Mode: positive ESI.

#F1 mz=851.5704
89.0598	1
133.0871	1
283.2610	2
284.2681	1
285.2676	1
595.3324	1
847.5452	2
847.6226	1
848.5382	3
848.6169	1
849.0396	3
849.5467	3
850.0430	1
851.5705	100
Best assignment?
Ion formula probably C42H84NaO15+. Another ion of the same compound would help confirm this. Eluted at 436 s.

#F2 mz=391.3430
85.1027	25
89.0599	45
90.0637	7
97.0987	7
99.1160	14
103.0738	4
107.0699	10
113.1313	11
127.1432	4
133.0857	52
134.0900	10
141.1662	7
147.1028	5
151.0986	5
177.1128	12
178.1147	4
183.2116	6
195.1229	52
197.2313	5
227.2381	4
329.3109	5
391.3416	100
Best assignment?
Ion C22H47O5+, likely [M+H]+ of C22H46O5; structure open. A better scan would help confirm this. Eluted at 429 s.
Chance of each structure for C22H46O5 [M+H]+: 2-[2-[2-(2-tetradecoxyethoxy)ethoxy]ethoxy]ethanol, CCCCCCCCCCCCCCOCCOCCOCCOCCO 30%; 1-[2-[2-[2-(2-hexoxyethoxy)ethoxy]ethoxy]ethoxy]octane, CCCCCCCCOCCOCCOCCOCCOCCCCCC 6%; 2-[2-[2-(2-tetradecan-6-yloxyethoxy)ethoxy]ethoxy]ethanol, CCCCCCCCC(CCCCC)OCCOCCOCCOCCO 5%; 1-[2-[2-[2-(2-heptoxyethoxy)ethoxy]ethoxy]ethoxy]heptane, CCCCCCCOCCOCCOCCOCCOCCCCCCC 4%; 3-[2-[2-(2-tridecoxyethoxy)ethoxy]ethoxy]propan-1-ol, CCCCCCCCCCCCCOCCOCCOCCOCCCO 4%; not listed 51%
Peaks: m/z 99.1160 C7H15+; m/z 107.0699 C4H11O3+; m/z 183.2116 C13H27+; m/z 195.1229 C8H19O5+ (C14H28 lost); m/z 391.3416 C22H47O5+ precursor

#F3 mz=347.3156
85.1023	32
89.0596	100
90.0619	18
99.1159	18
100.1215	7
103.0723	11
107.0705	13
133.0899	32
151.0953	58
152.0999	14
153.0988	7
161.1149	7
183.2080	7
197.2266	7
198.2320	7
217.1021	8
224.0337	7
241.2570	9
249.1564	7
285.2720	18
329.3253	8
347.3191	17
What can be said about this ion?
Ion formula C20H43O4+; adduct and structure open. A better scan would help confirm this. Eluted at 431 s.

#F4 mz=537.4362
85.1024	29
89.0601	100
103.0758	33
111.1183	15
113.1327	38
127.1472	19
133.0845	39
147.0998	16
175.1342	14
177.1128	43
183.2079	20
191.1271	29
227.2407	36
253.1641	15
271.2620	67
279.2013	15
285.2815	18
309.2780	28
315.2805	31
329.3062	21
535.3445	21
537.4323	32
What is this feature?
Ion formula probably C29H61O8+. Another ion of the same compound would help confirm this. Eluted at 435 s.

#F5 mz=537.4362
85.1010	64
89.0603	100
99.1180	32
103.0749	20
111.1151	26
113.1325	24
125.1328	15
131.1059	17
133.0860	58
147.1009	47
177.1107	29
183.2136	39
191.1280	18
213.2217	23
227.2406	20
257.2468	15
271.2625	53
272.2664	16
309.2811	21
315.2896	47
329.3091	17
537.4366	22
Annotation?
Ion C29H61O8+, likely [M+H]+ of C29H60O8; structure open. Class: Organooxygen compounds. Eluted at 434 s.
Chance of each structure for C29H60O8 [M+H]+: CCCCCCCCCCCCCOCC(C)OCC(C)OCCOCCOCCOCCOCCO 11%; not listed 89%
Peaks: m/z 85.1010 C6H13+; m/z 103.0749 C5H11O2+; m/z 113.1325 C8H17+; m/z 125.1328 C9H17+; m/z 131.1059 C7H15O2+; m/z 147.1009 C7H15O3+; m/z 191.1280 C9H19O4+; m/z 213.2217 C14H29O+; m/z 257.2468 C16H33O2+; m/z 271.2625 C17H35O2+; m/z 315.2896 C19H39O3+; m/z 537.4366 C29H61O8+ precursor

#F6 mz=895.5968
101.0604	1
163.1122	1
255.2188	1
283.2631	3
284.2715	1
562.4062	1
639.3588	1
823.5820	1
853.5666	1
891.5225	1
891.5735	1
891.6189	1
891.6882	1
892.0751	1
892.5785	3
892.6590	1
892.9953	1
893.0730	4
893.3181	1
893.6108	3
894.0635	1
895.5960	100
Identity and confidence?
Ion formula probably C44H88NaO16+. Another ion of the same compound would help confirm this. Eluted at 434 s.

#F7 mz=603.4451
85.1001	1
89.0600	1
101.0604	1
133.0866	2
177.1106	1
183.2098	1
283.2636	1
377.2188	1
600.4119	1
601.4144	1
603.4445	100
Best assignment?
Ion formula probably C31H64NaO9+. Another ion of the same compound would help confirm this. Eluted at 430 s.
Peaks: m/z 101.0604 C5H9O2+; m/z 183.2098 C13H27+; m/z 283.2636 C18H35O2+; m/z 603.4445 C31H64NaO9+ precursor

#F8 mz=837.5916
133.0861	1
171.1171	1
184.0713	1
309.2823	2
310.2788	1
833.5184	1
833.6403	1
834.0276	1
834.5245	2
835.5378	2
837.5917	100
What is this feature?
By mass alone: 171.1171 C13H15+, 133.0861 C6H13O3+. Often a marker: 133.0861 (polyethylene glycol unit); isomers are possible. Eluted at 434 s.

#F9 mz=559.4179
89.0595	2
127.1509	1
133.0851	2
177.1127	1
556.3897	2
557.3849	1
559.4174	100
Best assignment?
Ion C29H60NaO8+, likely [M+Na]+ of C29H60O8; structure open. A better scan would help confirm this. Eluted at 433 s.
Chance of each structure for C29H60O8 [M+Na]+: CCCCCCCCCCCCCCCOCCOCCOCCOCCOCCOCCOCCO 8%; CCCCCCCCCCCCOCCOCCOCCOCCOCCCCCOCCOCCO 6%; not listed 86%

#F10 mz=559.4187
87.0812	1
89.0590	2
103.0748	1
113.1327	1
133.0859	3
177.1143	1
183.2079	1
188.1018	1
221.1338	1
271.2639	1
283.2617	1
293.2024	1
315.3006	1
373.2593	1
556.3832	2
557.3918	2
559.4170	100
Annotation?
Ion C29H60NaO8+, likely [M+Na]+ of C29H60O8; structure open. A better scan would help confirm this. Eluted at 432 s.
Chance of each structure for C29H60O8 [M+Na]+: CCCCCCCCCCCCCCCOCCOCCOCCOCCOCCOCCOCCO 8%; CCCCCCCCCCCCOCCOCCOCCOCCOCCCCCOCCOCCO 6%; not listed 86%
Peaks: m/z 87.0812 C5H11O+; m/z 103.0748 C5H11O2+; m/z 113.1327 C8H17+; m/z 271.2639 C17H35O2+; m/z 559.4170 C29H60NaO8+ precursor

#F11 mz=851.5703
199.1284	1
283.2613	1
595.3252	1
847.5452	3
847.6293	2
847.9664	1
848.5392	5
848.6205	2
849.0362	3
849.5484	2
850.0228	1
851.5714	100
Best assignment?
Ion formula probably C42H84NaO15+. Another ion of the same compound would help confirm this. Eluted at 435 s.

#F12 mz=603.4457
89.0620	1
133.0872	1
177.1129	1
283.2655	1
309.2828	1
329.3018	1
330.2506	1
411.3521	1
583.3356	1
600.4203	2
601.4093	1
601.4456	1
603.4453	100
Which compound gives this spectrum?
Ion formula probably C31H64NaO9+. Another ion of the same compound would help confirm this. Eluted at 429 s.

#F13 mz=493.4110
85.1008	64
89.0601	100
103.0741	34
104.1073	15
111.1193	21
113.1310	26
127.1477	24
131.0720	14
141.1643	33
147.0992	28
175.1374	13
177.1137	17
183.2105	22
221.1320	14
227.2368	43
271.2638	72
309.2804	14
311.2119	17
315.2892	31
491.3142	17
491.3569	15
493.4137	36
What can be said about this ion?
Ion formula probably C27H57O7+. A better scan would help confirm this. Eluted at 436 s.

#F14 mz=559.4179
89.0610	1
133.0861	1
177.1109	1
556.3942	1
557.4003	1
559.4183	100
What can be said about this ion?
Ion formula probably C29H60NaO8+. A better scan would help confirm this. Eluted at 434 s.

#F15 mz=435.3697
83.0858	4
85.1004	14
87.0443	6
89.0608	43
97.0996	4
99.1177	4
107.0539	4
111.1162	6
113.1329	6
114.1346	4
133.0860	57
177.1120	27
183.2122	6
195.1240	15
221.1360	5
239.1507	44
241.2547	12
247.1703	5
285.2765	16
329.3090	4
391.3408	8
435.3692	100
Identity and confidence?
Ion formula C24H51O6+; adduct and structure open. A better scan would help confirm this. Eluted at 429 s.
